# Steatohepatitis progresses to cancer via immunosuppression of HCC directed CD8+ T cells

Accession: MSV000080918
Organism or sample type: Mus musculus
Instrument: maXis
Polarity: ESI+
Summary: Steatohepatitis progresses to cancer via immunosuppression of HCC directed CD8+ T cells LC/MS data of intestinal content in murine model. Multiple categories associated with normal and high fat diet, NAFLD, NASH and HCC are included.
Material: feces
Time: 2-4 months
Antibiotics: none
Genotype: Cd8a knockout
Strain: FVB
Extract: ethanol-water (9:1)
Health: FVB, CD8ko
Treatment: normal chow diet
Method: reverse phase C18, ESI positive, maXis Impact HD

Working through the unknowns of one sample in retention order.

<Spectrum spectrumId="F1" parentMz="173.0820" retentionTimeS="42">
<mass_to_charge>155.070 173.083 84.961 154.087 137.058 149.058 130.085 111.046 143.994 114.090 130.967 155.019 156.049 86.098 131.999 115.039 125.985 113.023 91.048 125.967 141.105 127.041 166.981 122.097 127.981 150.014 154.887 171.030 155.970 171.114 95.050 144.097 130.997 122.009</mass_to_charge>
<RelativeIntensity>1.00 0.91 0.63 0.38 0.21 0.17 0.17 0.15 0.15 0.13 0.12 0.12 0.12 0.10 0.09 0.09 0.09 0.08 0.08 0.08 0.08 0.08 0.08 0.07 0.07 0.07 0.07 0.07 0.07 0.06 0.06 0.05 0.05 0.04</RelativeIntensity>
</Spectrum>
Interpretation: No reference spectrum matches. No confident formula. By mass alone: 122.097 C8H12N+, 115.039 C5H7O3+, 113.023 C5H5O3+.

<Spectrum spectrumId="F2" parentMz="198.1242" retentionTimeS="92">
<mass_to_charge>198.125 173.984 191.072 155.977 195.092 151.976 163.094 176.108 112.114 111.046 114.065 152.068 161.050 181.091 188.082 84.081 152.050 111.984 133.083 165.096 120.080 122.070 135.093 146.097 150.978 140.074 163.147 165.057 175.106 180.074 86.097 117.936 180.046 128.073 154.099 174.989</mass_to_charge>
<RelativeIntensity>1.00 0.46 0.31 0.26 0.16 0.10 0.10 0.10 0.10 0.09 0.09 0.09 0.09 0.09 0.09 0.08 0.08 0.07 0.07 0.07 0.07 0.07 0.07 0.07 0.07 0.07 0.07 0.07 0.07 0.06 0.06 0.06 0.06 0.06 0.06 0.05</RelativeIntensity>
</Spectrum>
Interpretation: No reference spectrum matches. No confident formula. By mass alone: 146.097 C10H12N+, 114.065 C4H8N3O+, 86.097 C5H12N+, 84.081 C5H10N+.

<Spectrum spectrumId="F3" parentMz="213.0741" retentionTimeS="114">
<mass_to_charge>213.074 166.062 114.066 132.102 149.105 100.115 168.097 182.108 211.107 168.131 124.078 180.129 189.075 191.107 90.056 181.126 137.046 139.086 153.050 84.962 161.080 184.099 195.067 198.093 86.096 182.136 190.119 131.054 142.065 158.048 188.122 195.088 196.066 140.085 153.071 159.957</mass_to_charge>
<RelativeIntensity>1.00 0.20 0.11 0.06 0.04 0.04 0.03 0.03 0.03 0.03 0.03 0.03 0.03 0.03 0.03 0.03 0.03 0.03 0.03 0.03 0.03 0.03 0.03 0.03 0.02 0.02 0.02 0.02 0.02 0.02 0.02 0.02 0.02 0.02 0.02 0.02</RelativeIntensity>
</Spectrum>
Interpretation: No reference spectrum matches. No confident formula. By mass alone: 90.056 C3H8NO2+.

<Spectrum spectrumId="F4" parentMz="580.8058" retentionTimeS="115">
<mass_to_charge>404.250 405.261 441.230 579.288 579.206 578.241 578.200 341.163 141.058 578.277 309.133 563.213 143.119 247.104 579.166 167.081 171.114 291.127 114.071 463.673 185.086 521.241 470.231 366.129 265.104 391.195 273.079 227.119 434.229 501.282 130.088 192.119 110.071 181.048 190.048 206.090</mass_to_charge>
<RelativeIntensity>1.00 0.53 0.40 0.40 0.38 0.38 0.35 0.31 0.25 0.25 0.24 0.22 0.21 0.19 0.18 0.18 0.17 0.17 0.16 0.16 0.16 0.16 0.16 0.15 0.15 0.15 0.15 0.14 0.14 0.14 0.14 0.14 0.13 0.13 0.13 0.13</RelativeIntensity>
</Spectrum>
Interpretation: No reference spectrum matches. No confident formula. By mass alone: 143.119 C7H15N2O+, 130.088 C6H12NO2+.

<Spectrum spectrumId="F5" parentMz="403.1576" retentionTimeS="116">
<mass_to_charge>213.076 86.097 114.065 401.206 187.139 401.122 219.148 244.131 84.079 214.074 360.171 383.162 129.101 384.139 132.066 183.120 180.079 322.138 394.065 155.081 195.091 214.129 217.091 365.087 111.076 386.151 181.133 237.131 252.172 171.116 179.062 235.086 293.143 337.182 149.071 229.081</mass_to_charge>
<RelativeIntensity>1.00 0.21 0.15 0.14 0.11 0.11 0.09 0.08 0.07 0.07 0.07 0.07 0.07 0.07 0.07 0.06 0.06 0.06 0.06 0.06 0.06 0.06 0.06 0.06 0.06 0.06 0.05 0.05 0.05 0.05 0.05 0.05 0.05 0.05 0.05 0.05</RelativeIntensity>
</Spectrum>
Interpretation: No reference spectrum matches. No confident formula. By mass alone: 132.066 C5H10NO3+, 114.065 C4H8N3O+, 86.097 C5H12N+.

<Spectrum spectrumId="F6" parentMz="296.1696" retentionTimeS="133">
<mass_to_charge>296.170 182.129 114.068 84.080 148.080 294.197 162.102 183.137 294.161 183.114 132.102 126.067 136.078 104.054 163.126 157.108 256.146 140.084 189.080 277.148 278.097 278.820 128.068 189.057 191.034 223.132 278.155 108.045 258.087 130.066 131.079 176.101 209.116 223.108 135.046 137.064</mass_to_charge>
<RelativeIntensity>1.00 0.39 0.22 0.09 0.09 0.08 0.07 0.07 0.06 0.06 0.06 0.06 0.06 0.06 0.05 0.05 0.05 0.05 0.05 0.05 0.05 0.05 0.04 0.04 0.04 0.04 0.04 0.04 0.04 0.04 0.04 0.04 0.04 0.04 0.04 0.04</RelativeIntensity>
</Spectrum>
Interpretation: [M+H]+ of C15H22N2O4; a weak lead is H-Tyr-Leu-OH, CC(C)CC(NC(=O)C(N)Cc1ccc(O)cc1)C(=O)O or something close to it. The selected precursor is its M+1 isotope peak. Confidence 0.60.

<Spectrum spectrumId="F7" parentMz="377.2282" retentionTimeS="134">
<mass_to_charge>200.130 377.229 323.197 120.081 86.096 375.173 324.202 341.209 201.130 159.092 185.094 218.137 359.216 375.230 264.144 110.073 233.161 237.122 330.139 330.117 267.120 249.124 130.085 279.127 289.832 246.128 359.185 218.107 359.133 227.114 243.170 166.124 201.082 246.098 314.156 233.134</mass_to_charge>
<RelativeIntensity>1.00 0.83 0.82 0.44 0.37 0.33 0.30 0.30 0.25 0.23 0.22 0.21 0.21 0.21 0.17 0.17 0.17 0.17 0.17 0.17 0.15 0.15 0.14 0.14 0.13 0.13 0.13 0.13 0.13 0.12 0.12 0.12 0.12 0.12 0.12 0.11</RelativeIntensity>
<assignment>"" "precursor" "C17H27N2O4+ (3 H2O lost)" "C8H10N+" "C5H12N+" "" "" "C17H29N2O5+ (2 H2O lost)" "" "C10H11N2+" "" "C10H20NO4+" "C17H31N2O6+ (H2O lost)" "" "C11H22NO6+" "" "" "" "" "" "C9H19N2O7+" "" "" "" "" "" "" "" "" "C8H19O7+" "C12H23N2O3+" "C10H16NO+" "" "C10H16NO6+" "" ""</assignment>
</Spectrum>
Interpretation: Likely formula C17H32N2O7 ([M+H]+, ion C17H33N2O7+). This scan alone may not settle the call. Confidence 0.75.

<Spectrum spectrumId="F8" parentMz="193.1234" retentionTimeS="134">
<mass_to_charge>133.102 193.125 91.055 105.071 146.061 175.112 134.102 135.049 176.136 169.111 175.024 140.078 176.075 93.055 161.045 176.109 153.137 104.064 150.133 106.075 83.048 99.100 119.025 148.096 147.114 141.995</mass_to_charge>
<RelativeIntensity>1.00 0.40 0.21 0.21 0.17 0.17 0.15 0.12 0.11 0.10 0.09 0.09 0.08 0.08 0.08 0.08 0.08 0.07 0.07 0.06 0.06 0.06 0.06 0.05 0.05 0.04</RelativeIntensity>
<assignment>"C10H13+ (C2H4O2 lost)" "precursor" "C7H7+" "C8H9+ (C4H8O2 lost)" "" "C12H15O+ (H2O lost)" "" "" "" "" "" "" "" "" "" "" "" "" "" "" "" "" "" "" "" ""</assignment>
</Spectrum>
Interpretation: Likely formula C12H16O2 ([M+H]+, ion C12H17O2+). Confidence 0.90.
Chance of each structure for C12H16O2 [M+H]+: Dimethylbenzylcarbinyl acetate, CC(=O)OC(C)(C)Cc1ccccc1, p=0.13 | other, p=0.87

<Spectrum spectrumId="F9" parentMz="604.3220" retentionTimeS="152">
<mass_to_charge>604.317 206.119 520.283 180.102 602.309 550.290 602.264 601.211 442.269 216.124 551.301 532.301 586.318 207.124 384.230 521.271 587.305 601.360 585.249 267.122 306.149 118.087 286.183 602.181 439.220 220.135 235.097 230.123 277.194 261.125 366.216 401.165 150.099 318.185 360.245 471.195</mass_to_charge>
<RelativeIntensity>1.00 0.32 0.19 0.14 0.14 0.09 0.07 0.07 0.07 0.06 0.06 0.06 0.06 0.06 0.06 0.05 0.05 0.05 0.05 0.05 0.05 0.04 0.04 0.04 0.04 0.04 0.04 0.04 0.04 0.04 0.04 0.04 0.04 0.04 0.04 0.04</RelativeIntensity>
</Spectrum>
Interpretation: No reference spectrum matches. No confident formula. Mass differences fit 3 H2O to 550.290, C6H10O5 to 442.269. By mass alone: 118.087 C5H12NO2+.

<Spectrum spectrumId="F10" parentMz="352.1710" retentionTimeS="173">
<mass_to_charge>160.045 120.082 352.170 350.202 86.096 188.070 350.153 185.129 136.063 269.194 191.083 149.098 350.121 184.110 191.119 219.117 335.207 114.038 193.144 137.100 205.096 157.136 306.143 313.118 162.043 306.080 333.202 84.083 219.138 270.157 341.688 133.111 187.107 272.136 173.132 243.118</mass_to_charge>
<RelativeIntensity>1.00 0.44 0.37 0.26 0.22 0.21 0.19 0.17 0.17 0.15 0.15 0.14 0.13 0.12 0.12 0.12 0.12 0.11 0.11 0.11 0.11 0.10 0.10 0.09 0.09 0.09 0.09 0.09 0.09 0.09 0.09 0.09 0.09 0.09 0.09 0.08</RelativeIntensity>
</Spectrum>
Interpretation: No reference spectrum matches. No confident formula. By mass alone: 120.082 C8H10N+, 86.096 C5H12N+.

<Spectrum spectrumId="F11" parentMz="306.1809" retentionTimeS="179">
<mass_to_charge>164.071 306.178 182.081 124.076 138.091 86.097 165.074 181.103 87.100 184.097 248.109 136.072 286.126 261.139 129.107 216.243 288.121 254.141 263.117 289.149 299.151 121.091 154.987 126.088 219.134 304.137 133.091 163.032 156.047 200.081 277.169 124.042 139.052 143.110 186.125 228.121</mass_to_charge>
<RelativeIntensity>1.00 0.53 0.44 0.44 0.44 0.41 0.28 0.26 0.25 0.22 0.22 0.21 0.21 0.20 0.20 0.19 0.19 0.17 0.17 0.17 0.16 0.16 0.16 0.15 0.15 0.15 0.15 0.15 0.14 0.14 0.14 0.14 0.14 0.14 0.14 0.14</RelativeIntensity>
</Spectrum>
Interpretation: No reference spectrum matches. Candidate ion formulas, none certain: C16H24N3O3+ (score 0.15, explains 53%). By mass alone: 86.097 C5H12N+.

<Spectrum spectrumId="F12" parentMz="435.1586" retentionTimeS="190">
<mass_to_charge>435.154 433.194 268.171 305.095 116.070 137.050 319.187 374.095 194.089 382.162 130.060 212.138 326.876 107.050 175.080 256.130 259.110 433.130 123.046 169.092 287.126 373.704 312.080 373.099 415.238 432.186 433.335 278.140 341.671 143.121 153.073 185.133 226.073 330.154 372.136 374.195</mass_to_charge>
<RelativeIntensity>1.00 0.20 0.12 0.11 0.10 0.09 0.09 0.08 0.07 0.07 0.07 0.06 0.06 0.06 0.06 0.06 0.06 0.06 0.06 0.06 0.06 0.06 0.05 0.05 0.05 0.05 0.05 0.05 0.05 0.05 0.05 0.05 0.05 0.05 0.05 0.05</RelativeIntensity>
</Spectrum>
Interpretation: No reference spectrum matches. No confident formula. By mass alone: 116.070 C5H10NO2+, 107.050 C7H7O+.

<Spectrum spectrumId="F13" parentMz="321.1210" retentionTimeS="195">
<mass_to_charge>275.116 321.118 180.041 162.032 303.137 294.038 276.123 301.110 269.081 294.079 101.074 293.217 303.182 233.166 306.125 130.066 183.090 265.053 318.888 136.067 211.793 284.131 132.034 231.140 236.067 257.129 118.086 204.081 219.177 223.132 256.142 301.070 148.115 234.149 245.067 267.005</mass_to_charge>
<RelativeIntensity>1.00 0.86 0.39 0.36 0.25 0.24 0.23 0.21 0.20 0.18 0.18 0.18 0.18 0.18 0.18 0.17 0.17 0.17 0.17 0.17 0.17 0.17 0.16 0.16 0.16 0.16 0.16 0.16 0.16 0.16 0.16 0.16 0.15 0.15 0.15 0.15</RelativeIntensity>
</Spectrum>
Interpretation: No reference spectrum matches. No confident formula. Mass differences fit CH2O2 to 275.116. By mass alone: 130.066 C9H8N+, 118.086 C5H12NO2+.

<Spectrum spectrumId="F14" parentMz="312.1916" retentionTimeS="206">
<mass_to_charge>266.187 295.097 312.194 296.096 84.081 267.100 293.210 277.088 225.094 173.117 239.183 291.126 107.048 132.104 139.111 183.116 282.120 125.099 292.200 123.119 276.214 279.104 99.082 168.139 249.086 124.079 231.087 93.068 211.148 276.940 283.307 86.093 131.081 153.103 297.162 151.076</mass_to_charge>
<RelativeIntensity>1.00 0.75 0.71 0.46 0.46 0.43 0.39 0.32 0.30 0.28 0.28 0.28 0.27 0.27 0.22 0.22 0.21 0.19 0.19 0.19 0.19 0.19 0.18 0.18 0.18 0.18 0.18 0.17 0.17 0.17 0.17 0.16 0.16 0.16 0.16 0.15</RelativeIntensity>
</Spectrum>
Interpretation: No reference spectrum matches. No confident formula. Mass differences fit HCl to 276.214, CH2O2 to 266.187. By mass alone: 99.082 C6H11O+, 84.081 C5H10N+.

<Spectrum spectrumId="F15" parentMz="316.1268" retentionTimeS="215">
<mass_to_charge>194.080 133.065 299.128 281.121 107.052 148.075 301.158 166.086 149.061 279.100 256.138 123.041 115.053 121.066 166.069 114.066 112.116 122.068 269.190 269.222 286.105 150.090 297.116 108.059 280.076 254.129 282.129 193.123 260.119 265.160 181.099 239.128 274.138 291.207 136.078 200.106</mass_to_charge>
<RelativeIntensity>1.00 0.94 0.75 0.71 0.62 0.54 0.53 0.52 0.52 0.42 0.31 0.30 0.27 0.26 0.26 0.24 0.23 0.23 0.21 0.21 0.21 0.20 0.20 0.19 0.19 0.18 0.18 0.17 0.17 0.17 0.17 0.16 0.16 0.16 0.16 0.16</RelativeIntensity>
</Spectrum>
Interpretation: Ion formula probably C18H19O5+. The selected precursor is its M+1 isotope peak.
